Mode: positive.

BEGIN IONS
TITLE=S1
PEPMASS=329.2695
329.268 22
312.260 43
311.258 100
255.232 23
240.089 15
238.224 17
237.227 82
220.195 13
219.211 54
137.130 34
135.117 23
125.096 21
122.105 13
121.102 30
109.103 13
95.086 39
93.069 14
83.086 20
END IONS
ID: A weak lead: MG 16:1, C19H36O4, [M+H]+. Elutes at 510 s.

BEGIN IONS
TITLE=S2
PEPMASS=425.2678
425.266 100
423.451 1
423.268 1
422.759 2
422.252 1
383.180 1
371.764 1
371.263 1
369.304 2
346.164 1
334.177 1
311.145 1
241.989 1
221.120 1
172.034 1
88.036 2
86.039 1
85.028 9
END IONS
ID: Best ion formula, uncertain: C25H38NaO4+. Another ion of the same compound would help confirm this. Elutes at 521 s.

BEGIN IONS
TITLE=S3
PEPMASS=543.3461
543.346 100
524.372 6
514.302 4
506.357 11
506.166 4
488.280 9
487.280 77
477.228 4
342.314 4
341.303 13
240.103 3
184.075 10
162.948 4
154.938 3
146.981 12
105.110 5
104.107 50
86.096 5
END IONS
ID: By mass alone: 104.107 C5H14NO+, 86.096 C5H12N+. Commonly read as 104.107 (choline), though other structures fit. No formula scored well. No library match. Elutes at 492 s.

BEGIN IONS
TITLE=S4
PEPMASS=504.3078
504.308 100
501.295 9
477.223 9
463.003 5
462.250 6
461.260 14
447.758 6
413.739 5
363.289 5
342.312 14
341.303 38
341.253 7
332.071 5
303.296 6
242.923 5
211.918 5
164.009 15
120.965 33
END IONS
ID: Best ion formula, uncertain: C23H48NNaO7P+. This scan alone may not settle the call. Elutes at 473 s.

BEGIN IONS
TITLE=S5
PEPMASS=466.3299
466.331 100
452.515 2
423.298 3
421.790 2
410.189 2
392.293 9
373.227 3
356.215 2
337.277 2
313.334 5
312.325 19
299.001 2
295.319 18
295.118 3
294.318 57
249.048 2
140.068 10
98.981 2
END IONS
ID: Composition C23H49NO6P+; not identified further. This scan alone may not settle the call. Elutes at 501 s.

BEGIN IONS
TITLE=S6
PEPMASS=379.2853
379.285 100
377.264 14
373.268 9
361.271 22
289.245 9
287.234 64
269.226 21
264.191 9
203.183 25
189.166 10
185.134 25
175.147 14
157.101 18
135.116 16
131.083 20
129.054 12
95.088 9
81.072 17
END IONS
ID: Best ion formula, uncertain: C23H39O4+. Elutes at 521 s.

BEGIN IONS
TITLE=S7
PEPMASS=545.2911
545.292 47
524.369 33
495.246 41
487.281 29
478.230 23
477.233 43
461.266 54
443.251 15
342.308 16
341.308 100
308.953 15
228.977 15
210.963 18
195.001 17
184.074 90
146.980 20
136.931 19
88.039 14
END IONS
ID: By mass alone: 88.039 C3H6NO2+. No formula scored well. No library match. Elutes at 481 s.

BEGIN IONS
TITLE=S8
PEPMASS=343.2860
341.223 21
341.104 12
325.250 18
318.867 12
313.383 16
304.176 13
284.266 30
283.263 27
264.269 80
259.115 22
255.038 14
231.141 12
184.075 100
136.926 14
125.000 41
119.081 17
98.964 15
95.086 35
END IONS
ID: Precursor loses C2H4O2 to 283.263. By mass alone: 119.081 C4H11N2O2+. No formula scored well. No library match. Elutes at 499 s.

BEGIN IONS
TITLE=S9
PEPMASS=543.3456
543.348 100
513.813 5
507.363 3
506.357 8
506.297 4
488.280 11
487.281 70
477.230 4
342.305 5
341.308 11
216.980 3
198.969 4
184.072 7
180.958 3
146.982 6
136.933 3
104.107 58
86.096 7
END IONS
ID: Precursor loses C4H8 to 487.281. By mass alone: 104.107 C5H14NO+, 86.096 C5H12N+. Commonly read as 104.107 (choline), though other structures fit. No formula scored well. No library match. Elutes at 491 s.

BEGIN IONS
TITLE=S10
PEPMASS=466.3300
466.329 100 C23H49NO6P+ (precursor)
464.357 2
464.303 4
463.305 2
449.319 2
448.316 6
425.307 3
423.288 4 C21H44O6P+ loss of C2H5N
413.959 2
392.292 7 C20H43NO4P+ loss of C3H6O2
380.291 2
313.327 3
312.329 9
296.326 2
295.321 11
294.316 54 C20H40N+
155.008 5
81.070 2
END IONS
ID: A weak lead: LPE O-18:1, C23H48NO6P, [M+H]+. This scan alone may not settle the call. Estimated probability 0.69. Elutes at 499 s.

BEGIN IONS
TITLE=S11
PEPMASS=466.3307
466.330 100 C23H49NO6P+ (precursor)
464.307 7
463.350 3
463.306 3
450.343 3
448.323 7
393.161 4
313.329 7
313.304 3
312.324 12
310.310 4 C20H40NO+
295.325 9
294.315 47 C20H40N+
289.927 3
131.005 3
117.872 3
97.100 5 C7H13+
75.047 3
END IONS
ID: A weak lead: LPE O-18:1, C23H48NO6P, [M+H]+. Estimated probability 0.56. Elutes at 498 s.

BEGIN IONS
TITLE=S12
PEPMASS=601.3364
599.391 17
598.383 42
584.317 6
583.325 32 C27H52O11P+ loss of H2O
565.316 13
483.327 5
430.340 5
429.323 6 C24H45O6+
421.277 8
342.308 22
341.305 100 C21H41O3+
335.065 6
261.037 5 C6H14O9P+
210.970 5
184.075 20
155.012 8
104.105 6
86.096 5
END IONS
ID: Probably LPI 18:0, C27H53O12P, as [M+H]+. This scan alone may not settle the call. Estimated probability 0.71. Elutes at 481 s.

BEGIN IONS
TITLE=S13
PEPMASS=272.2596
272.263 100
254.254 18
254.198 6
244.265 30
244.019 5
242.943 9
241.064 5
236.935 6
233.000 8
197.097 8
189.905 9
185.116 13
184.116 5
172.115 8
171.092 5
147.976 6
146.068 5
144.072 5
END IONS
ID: Precursor loses CO to 244.265. No formula scored well. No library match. Elutes at 464 s.

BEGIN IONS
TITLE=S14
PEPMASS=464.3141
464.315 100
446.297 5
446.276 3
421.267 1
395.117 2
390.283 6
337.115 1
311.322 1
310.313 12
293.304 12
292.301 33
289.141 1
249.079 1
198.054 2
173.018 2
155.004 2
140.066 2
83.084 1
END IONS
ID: A weak lead: LPE O-18:2, C23H46NO6P, [M+H]+. Elutes at 461 s.

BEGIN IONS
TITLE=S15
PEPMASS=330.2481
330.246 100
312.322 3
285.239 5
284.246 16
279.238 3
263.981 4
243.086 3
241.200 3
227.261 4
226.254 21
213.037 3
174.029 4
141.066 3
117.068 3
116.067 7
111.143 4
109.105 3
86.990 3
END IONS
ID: No formula scored well. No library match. Elutes at 464 s.

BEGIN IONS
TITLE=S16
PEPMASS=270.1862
270.187 100 C18H24NO+ (precursor)
255.165 4
244.278 4
243.097 5
230.221 4
216.160 4
215.166 10
214.160 75 C15H20N+ loss of C3H4O
212.145 9
192.993 4
189.003 4
188.008 3
186.120 7
183.104 6
173.077 5
172.114 14
169.055 4
154.068 4
END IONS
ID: Ion C18H24NO+, likely [M+H]+ of C18H23NO; structure open. This scan alone may not settle the call. Estimated probability 0.83. Elutes at 478 s.

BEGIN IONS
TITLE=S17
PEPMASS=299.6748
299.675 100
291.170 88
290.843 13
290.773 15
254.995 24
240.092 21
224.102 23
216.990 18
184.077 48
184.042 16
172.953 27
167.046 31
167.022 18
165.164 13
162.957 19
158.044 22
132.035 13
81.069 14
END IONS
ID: By mass alone: 81.069 C6H9+. No formula scored well. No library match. Elutes at 490 s.

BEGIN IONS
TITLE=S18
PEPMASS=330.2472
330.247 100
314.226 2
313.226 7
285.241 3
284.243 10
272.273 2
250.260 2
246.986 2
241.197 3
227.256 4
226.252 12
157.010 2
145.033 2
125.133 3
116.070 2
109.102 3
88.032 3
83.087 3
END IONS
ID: Best ion formula, uncertain: C18H36NO2S+. This scan alone may not settle the call. Elutes at 466 s.

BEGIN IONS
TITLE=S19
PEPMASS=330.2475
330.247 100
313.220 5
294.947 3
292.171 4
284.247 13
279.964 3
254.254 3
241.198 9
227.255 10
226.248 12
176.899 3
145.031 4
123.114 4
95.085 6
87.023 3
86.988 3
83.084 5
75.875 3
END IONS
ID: Best ion formula, uncertain: C18H36NO2S+. This scan alone may not settle the call. Elutes at 465 s.

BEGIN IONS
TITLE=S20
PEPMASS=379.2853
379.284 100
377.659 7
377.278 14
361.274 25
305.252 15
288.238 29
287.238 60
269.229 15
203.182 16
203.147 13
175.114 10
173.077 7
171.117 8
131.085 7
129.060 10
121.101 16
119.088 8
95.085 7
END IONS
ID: A weak lead: MG 20:4, C23H38O4, [M+H]+. Elutes at 520 s.

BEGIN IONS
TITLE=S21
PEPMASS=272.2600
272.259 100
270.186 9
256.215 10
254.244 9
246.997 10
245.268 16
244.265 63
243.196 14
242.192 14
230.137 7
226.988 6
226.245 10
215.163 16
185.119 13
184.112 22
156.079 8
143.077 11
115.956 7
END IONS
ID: Composition C16H34NO2+; not identified further. This scan alone may not settle the call. Elutes at 465 s.

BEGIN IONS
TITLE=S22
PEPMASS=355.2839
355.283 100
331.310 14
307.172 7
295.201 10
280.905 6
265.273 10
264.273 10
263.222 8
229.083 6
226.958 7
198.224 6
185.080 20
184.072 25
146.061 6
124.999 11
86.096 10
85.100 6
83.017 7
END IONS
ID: No formula scored well. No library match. Elutes at 517 s.

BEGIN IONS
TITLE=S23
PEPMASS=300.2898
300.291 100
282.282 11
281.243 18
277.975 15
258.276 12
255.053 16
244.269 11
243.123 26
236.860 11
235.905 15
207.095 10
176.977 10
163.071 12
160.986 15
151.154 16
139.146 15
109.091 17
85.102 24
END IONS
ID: Composition C18H38NO2+; not identified further. Much of the strong signal is not assigned to this ion. Elutes at 515 s.

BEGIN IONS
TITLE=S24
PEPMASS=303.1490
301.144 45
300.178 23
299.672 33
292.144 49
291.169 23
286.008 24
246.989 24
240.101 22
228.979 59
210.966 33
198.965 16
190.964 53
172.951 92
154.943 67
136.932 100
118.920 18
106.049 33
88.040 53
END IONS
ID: By mass alone: 106.049 C3H8NO3+, 88.040 C3H6NO2+. No formula scored well. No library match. Elutes at 480 s.

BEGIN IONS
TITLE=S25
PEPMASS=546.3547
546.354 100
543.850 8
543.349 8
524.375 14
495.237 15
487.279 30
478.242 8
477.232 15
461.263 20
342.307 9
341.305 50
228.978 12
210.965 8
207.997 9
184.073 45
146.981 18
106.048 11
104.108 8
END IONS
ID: Composition C26H54NNaO7P+; not identified further. Elutes at 480 s.

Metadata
Sample origin: Mus musculus
Mass spectrometer: Bruker impact HD (Q-TOF)
Preparation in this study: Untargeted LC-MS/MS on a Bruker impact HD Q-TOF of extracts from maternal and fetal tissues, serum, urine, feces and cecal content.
This injection: material: fetal intestine; time: embryonic day 17.5
Study: Maternal and fetal metabolites during MIA (mouse) Streptomycin/control E17.5
Tags: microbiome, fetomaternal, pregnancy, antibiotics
